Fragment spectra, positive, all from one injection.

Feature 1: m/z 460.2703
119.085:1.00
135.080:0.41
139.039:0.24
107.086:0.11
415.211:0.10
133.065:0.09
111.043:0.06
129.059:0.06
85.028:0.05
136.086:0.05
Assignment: Fragments with one fitting formula: 139.039 C7H7O3+, 135.080 C9H11O+, 119.085 C9H11+, 107.086 C8H11+, 85.028 C4H5O2+. Formula candidates: C26H38NO6+, score 0.61. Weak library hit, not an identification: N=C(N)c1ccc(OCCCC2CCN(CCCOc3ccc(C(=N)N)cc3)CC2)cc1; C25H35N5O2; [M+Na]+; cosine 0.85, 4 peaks. Elutes at 6.3 min.

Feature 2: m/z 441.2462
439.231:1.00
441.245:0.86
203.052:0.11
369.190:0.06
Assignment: C21H38NaO8+; most likely C21H38O8 as [M+Na]+. No structure assigned. Elutes at 4.4 min.

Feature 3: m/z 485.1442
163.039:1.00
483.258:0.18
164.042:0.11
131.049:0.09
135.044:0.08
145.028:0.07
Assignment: Peaks explained: 163.039 C9H7O3+, 135.044 C8H7O2+, 131.049 C9H7O+. Tentatively O=C(C=Cc1ccccc1)OC1CC(O)(C(=O)O)CC(OC(=O)C=Cc2ccc(O)c(O)c2)C1O or a related isomer (C25H24O10, [M+H]+). Confidence 0.52. Elutes at 4.9 min.
Ranked candidates for C25H24O10 [M+H]+: 0.36 O=C(C=Cc1ccccc1)OC1CC(O)(C(=O)O)CC(OC(=O)C=Cc2ccc(O)c(O)c2)C1O | 0.06 O=C(C=Cc1ccc(O)c(O)c1)OC1CC(O)(C(=O)O)CC(O)C1OC(=O)C=Cc1ccccc1 (in silico) | 0.06 O=C(C=Cc1ccccc1)OC1CC(O)(C(=O)O)CC(O)C1OC(=O)C=Cc1ccc(O)c(O)c1 (in silico) | 0.52 something else

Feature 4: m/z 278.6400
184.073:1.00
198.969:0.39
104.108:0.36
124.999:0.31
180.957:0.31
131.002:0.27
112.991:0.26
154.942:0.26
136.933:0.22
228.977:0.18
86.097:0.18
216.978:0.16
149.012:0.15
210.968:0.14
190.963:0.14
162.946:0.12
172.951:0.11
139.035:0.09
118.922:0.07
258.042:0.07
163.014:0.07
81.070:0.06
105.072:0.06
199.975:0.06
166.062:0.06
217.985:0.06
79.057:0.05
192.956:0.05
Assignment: No formula scored well. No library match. Elutes at 6.5 min.

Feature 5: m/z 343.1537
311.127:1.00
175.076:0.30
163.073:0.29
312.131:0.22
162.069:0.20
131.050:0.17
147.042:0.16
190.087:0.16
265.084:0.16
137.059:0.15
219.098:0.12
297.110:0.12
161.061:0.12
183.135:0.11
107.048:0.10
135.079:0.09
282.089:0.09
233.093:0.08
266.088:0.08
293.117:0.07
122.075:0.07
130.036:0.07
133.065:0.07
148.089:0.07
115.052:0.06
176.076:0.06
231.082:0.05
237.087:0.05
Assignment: Losses from the precursor: CH4O to 311.127. C20H23O5+; most likely C20H24O6 as [M+H-H2O]+. No structure assigned. This scan alone may not settle the call. Confidence 0.75. Elutes at 4.5 min.
Ranked candidates for C20H24O6 [M+H-H2O]+: 0.30 3''-Demethylhexahydrocurcumin, COc1cc(CCC(=O)CC(O)CCc2ccc(O)c(O)c2)ccc1O | 0.70 something else

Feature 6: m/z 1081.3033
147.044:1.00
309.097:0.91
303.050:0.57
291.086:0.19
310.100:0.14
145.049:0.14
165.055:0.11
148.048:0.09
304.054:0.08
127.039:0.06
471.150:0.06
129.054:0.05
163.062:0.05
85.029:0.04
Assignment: Tentatively CC1OC(OCC2OC(Oc3c(-c4ccc(O)c(O)c4)oc4cc(O)cc(O)c4c3=O)C(OC(=O)C=Cc3ccc(O)cc3)C(OC3OC(CO)C(O)C(O)C3O)C2O)C(O)C(OC2OC(CO)C(O)C(O)C2O)C1O or a related isomer (C48H56O28, [M+H]+). Class: Flavonoids. Confidence 0.53. Elutes at 4.3 min.
Ranked candidates for C48H56O28 [M+H]+: 0.11 CC1OC(OCC2OC(Oc3c(-c4ccc(O)c(O)c4)oc4cc(O)cc(O)c4c3=O)C(OC(=O)C=Cc3ccc(O)cc3)C(OC3OC(CO)C(O)C(O)C3O)C2O)C(O)C(OC2OC(CO)C(O)C(O)C2O)C1O | 0.89 something else

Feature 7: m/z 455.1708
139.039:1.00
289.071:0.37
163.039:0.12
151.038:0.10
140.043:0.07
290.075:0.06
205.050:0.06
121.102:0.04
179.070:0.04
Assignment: Fragments: 289.071 C15H13O6+, 205.050 C11H9O4+, 163.039 C9H7O3+, 151.038 C8H7O3+, 139.039 C7H7O3+, 121.102 C9H13+. Ion formula probably C25H27O8+. Confidence 0.76. Elutes at 4.4 min.

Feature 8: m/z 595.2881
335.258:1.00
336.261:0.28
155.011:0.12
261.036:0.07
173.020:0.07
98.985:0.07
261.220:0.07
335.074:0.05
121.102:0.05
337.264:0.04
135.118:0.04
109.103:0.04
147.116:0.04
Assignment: Peaks explained: 335.258 C21H35O3+, 335.074 C9H20O11P+, 155.011 C3H8O5P+, 135.118 C10H15+, 121.102 C9H13+, 98.985 H4O4P+. Likely the lipid LPI 18:3 (C27H47O12P, [M+H]+). Confidence 0.77. Elutes at 6.3 min.

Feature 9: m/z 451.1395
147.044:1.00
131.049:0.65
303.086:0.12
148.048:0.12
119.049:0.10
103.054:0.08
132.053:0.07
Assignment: Peaks explained: 303.086 C16H15O6+, 147.044 C9H7O2+, 131.049 C9H7O+. C25H23O8+; most likely C25H22O8 as [M+H]+. No structure assigned. Confidence 0.74. Elutes at 5.1 min.

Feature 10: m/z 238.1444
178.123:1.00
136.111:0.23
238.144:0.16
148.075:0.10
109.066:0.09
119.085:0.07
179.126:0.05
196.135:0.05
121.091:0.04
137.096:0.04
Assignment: Losses from the precursor: C2H4O2 to 178.123. C13H20NO3+; most likely C13H19NO3 as [M+H]+. No structure assigned. Confidence 0.86. Elutes at 5.5 min.

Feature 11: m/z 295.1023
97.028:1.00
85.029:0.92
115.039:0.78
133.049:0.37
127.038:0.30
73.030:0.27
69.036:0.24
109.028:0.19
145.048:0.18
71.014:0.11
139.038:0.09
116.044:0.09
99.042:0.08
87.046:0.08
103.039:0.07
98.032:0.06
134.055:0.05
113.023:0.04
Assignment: Losses from the precursor: C6H10O5 to 133.049, C6H12O6 to 115.039. Ion formula probably C11H19O9+. Possibly formed in the source. Confidence 0.57. Elutes at 4.7 min.

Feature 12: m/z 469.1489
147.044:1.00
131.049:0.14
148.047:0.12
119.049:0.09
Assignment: Ion formula probably C25H25O9+. Confidence 0.84. Elutes at 5.0 min.

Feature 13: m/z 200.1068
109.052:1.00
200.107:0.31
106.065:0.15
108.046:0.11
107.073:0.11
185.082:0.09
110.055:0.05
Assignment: C13H14NO+; most likely C13H13NO as [M+H]+. No structure assigned. This scan alone may not settle the call. Confidence 0.92. Elutes at 5.6 min.

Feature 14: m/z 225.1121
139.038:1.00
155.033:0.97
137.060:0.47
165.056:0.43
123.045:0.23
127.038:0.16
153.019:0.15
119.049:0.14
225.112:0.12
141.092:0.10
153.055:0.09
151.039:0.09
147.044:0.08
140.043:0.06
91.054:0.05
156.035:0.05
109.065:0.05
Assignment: Peaks explained: 165.056 C9H9O3+, 155.033 C7H7O4+, 139.038 C7H7O3+, 137.060 C8H9O2+. Tentatively 2,4,6-trihydroxyphenylhexan-1-one, CCCCCC(=O)c1c(O)cc(O)cc1O (C12H16O4, [M+H]+). Class: Organooxygen compounds. Confidence 0.62. Elutes at 4.7 min.
Ranked candidates for C12H16O4 [M+H]+: 0.62 2,4,6-trihydroxyphenylhexan-1-one, CCCCCC(=O)c1c(O)cc(O)cc1O | 0.38 something else

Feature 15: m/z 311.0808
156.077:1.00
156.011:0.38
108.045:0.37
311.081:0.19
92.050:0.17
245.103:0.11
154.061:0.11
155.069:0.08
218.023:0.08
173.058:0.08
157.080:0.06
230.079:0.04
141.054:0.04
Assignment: Fragments: 156.077 C6H10N3O2+, 156.011 C6H6NO2S+, 108.045 C6H6NO+, 92.050 C6H6N+. [M+H]+ of C12H14N4O4S, probably Sulfadimethoxine, COc1cc(NS(=O)(=O)c2ccc(N)cc2)nc(OC)n1. Confidence 0.79. Elutes at 4.4 min.
Ranked candidates for C12H14N4O4S [M+H]+: 0.79 Sulfadimethoxine, COc1cc(NS(=O)(=O)c2ccc(N)cc2)nc(OC)n1 | 0.09 sulphamoprine, COc1cc(OC)nc(NS(=O)(=O)c2ccc(N)cc2)n1 | 0.05 Sulfadoxine, COc1ncnc(NS(=O)(=O)c2ccc(N)cc2)c1OC | 0.07 something else

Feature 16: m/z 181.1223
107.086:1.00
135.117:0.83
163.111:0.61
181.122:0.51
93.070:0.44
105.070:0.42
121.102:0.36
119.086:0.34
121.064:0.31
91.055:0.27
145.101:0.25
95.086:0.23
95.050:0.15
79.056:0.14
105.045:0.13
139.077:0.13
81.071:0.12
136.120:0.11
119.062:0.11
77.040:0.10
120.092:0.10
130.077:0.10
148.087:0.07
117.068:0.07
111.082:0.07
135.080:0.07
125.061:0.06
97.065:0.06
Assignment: Losses from the precursor: H2O to 163.111, 2 H2O to 145.101, CH2O2 to 135.117, C2H4O2 to 121.102. [M+H]+ of C11H16O2, probably Dihydroactinidiolide, CC1(C)CCCC2(C)OC(=O)C=C12. Confidence 0.80. Elutes at 5.2 min.
Ranked candidates for C11H16O2 [M+H]+: 0.80 Dihydroactinidiolide, CC1(C)CCCC2(C)OC(=O)C=C12 | 0.20 something else

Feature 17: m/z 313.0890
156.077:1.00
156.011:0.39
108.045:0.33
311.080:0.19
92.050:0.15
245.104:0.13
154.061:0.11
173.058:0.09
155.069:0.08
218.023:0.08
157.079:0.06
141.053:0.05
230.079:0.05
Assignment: Fragments with one fitting formula: 156.077 C6H10N3O2+, 154.061 C6H8N3O2+, 108.045 C6H6NO+, 92.050 C6H6N+. No formula scored well. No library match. Elutes at 4.4 min.

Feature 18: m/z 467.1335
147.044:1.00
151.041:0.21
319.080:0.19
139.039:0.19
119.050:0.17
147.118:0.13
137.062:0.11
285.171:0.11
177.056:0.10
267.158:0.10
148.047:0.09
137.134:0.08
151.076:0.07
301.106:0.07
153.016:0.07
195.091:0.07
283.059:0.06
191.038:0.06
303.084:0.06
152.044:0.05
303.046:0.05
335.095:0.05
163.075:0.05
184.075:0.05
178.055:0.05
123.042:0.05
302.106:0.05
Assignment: Ion formula probably C25H23O9+. This scan alone may not settle the call. Confidence 0.85. Elutes at 4.5 min.

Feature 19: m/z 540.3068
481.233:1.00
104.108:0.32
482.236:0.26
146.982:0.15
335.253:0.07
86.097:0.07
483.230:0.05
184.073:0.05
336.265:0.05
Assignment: Losses from the precursor: C3H9N to 481.233. Peaks explained: 481.233 C23H39NaO7P+, 104.108 C5H14NO+. C26H48NNaO7P+; most likely C26H48NO7P as [M+Na]+. No structure assigned. Confidence 0.98. Elutes at 6.5 min.

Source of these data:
Source given for the study: food metagenome
Mass spectrometer: maXis
Sample: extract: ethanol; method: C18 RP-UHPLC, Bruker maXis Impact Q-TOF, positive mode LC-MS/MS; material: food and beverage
Study: Global Foodomics dataset 3500
Keywords: food
